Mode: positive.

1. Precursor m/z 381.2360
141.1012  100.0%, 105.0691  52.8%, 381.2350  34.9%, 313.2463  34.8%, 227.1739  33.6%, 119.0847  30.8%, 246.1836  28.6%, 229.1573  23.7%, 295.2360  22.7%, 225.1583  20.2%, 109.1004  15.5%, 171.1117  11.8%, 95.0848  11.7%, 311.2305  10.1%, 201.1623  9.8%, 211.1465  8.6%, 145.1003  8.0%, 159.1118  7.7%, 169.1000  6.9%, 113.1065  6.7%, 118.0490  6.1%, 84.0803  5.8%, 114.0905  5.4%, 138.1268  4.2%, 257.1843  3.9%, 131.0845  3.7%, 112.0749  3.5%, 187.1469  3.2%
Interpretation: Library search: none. Candidate ion formulas, none certain: C20H33N2O5+, score 0.78. If C20H33N2O5+: main product ions: 311.2305 C17H31N2O3+, 295.2360 C17H31N2O2+, 246.1836 C16H24NO+, 229.1573 C16H21O+, 227.1739 C12H23N2O2+, 225.1583 C12H21N2O2+, 201.1623 C15H21+, 171.1117 C8H15N2O2+, 169.1000 C13H13+, 159.1118 C7H15N2O2+, 145.1003 C11H13+, 141.1012 C7H13N2O+, 138.1268 C9H16N+, 119.0847 C9H11+, 118.0490 C4H8NO3+, 114.0905 C6H12NO+, 113.1065 C6H13N2+, 109.1004 C8H13+, 105.0691 C8H9+, 95.0848 C7H11+, 84.0803 C5H10N+. Mass differences fit C3H2O3 to 295.2360. Retention time: 5.2 min.

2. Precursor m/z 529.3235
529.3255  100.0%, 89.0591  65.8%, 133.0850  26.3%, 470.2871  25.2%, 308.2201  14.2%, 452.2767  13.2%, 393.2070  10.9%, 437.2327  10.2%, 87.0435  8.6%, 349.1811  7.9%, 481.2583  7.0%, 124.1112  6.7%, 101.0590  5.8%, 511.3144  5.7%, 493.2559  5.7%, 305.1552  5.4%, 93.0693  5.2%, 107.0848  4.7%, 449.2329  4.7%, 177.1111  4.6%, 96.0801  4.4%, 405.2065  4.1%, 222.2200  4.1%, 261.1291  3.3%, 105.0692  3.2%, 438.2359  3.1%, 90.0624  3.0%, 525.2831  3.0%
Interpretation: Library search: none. Candidate ion formulas, none certain: C30H45N2O6+, score 0.88. Top candidate: [M+H]+ of C30H44N2O6. If C30H45N2O6+: peaks explained: 511.3144 C30H43N2O5+, 470.2871 C28H40NO5+, 452.2767 C28H38NO4+, 308.2201 C18H30NO3+, 222.2200 C15H28N+, 124.1112 C8H14N+, 107.0848 C8H11+, 105.0692 C8H9+, 101.0590 C5H9O2+, 96.0801 C6H10N+, 93.0693 C7H9+, 87.0435 C4H7O2+. Retention time: 5.1 min.

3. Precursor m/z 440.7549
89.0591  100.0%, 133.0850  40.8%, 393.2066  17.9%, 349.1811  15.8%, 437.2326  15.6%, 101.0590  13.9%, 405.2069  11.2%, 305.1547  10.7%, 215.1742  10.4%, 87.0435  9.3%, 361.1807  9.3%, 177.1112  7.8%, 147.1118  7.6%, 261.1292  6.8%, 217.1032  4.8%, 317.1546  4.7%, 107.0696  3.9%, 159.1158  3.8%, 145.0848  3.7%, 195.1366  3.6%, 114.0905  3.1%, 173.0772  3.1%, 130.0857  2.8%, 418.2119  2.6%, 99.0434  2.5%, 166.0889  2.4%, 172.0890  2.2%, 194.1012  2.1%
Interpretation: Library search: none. No formula scored well. Small ions: 147.1118 C6H15N2O2+, 133.0850 C6H13O3+, 101.0590 C5H9O2+, 89.0591 C4H9O2+, 87.0435 C4H7O2+. Often a marker: 133.0850 (polyethylene glycol unit), 89.0591 (polyethylene glycol unit); isomers are possible. Retention time: 4.8 min.

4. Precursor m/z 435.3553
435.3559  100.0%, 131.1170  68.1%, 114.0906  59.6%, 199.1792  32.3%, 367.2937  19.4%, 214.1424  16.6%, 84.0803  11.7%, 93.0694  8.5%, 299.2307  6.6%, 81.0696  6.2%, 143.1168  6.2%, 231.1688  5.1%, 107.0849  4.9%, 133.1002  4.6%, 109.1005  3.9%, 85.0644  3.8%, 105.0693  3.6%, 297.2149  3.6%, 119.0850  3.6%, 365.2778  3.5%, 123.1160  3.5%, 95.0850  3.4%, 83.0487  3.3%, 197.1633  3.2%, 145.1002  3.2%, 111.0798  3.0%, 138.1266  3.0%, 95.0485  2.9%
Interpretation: C26H47N2O3+; most likely C26H46N2O3 as [M+H]+. No structure assigned. Estimated probability 0.81. Retention time: 5.4 min.
Peak assignments: 435.3559: C26H47N2O3+ precursor; 367.2937: C21H39N2O3+; 365.2778: C21H37N2O3+; 299.2307: C16H31N2O3+; 297.2149: C16H29N2O3+; 231.1688: C11H23N2O3+; 214.1424: C11H20NO3+; 199.1792: C11H23N2O+; 197.1633: C11H21N2O+; 145.1002: C11H13+; 143.1168: C7H15N2O+; 138.1266: C9H16N+; 133.1002: C10H13+; 131.1170: C6H15N2O+; 123.1160: C9H15+; 119.0850: C9H11+; 114.0906: C6H12NO+; 111.0798: C7H11O+; 109.1005: C8H13+; 107.0849: C8H11+; 105.0693: C8H9+; 95.0850: C7H11+; 95.0485: C6H7O+; 93.0694: C7H9+; 85.0644: C5H9O+; 84.0803: C5H10N+; 83.0487: C5H7O+; 81.0696: C6H9+

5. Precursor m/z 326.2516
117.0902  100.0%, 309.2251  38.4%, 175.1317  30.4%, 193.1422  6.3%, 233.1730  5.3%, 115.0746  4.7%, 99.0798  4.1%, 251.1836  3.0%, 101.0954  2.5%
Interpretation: [M+NH4]+ of C15H32O6; a weak lead is PPG (5), CC(O)COC(C)COC(C)COC(C)COC(C)CO or something close to it. Likely class: Organooxygen compounds. Estimated probability 0.57. Retention time: 5.2 min.
Possible structures for C15H32O6 [M+NH4]+ (probability): PPG (5), CC(O)COC(C)COC(C)COC(C)COC(C)CO, p=0.33; OCCCOCCCOCCCOCCCOCCCO, p=0.22; CC(O)COCC(C)OCC(C)OCC(C)OCC(C)O (in silico), p=0.06; CC(O)COC(C)COCC(C)OCC(C)OCC(C)O, p=0.04; CC(O)COCC(C)OC(C)COCC(C)OC(C)CO, p=0.03; not listed, p=0.32
Peak assignments: 309.2251: C15H33O6+; 233.1730: C12H25O4+; 193.1422: C9H21O4+; 175.1317: C9H19O3+; 117.0902: C6H13O2+; 115.0746: C6H11O2+; 99.0798: C6H11O+

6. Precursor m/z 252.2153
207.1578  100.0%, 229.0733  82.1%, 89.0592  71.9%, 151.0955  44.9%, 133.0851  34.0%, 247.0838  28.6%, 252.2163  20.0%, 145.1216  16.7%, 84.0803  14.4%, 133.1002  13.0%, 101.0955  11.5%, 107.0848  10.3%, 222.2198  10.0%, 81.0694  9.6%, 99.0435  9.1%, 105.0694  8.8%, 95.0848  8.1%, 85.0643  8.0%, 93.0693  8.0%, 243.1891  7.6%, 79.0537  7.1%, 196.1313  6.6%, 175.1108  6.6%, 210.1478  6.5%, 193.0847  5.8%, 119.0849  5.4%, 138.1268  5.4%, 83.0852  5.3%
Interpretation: C12H30NO4+; most likely C12H26O4 as [M+NH4]+. No structure assigned. Likely class: Organooxygen compounds. A better scan would help confirm this. Estimated probability 0.89. Retention time: 5.0 min.
Peak assignments: 252.2163: C12H30NO4+ precursor; 207.1578: C10H23O4+; 151.0955: C6H15O4+; 133.1002: C10H13+; 133.0851: C6H13O3+; 119.0849: C9H11+; 107.0848: C8H11+; 105.0694: C8H9+; 101.0955: C6H13O+; 99.0435: C5H7O2+; 95.0848: C7H11+; 93.0693: C7H9+; 89.0592: C4H9O2+; 85.0643: C5H9O+; 83.0852: C6H11+; 81.0694: C6H9+; 79.0537: C6H7+

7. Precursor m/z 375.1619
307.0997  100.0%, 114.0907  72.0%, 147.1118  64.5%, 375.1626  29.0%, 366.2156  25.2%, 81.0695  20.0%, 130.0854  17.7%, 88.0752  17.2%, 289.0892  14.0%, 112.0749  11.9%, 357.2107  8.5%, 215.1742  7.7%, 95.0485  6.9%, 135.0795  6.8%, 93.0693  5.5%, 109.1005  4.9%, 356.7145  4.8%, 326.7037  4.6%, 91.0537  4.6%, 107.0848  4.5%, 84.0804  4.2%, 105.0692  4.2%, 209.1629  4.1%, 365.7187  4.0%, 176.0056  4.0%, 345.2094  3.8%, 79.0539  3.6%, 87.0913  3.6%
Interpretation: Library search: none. No formula scored well. Mass differences fit C5H8 to 307.0997. Small ions: 147.1118 C6H15N2O2+, 135.0795 C9H11O+, 130.0854 C6H12NO2+, 114.0907 C6H12NO+, 112.0749 C6H10NO+, 95.0485 C6H7O+, 93.0693 C7H9+, 88.0752 C4H10NO+, 81.0695 C6H9+. Retention time: 4.9 min.

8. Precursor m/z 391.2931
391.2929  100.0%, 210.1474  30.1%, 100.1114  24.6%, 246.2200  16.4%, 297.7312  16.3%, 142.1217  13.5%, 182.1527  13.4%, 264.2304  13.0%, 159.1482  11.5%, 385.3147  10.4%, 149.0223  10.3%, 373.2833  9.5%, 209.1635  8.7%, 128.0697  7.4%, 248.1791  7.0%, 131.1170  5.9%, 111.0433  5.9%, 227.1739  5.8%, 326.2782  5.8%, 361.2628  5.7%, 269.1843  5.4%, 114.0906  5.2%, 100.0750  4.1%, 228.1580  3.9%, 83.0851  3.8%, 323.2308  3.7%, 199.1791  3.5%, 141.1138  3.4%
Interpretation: Ion formula probably C23H39N2O3+. A better scan would help confirm this. Estimated probability 0.74. Retention time: 4.9 min.
Peak assignments: 391.2929: C23H39N2O3+ precursor; 373.2833: C23H37N2O2+; 323.2308: C18H31N2O3+; 269.1843: C14H25N2O3+; 264.2304: C17H30NO+; 246.2200: C17H28N+; 228.1580: C12H22NO3+; 227.1739: C12H23N2O2+; 210.1474: C12H20NO2+; 209.1635: C12H21N2O+; 199.1791: C11H23N2O+; 182.1527: C11H20NO+; 159.1482: C8H19N2O+; 149.0223: C8H5O3+; 142.1217: C8H16NO+; 131.1170: C6H15N2O+; 128.0697: C6H10NO2+; 114.0906: C6H12NO+; 111.0433: C6H7O2+; 100.1114: C6H14N+; 100.0750: C5H10NO+; 83.0851: C6H11+

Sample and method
Source given for the study: environmental samples
Instrument: Q Exactive
Preparation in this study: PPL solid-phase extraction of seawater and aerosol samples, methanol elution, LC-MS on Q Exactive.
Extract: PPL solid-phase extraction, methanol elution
Time: bloom 1
Data set: IIN - MART2018 Sea Spray Aerosol
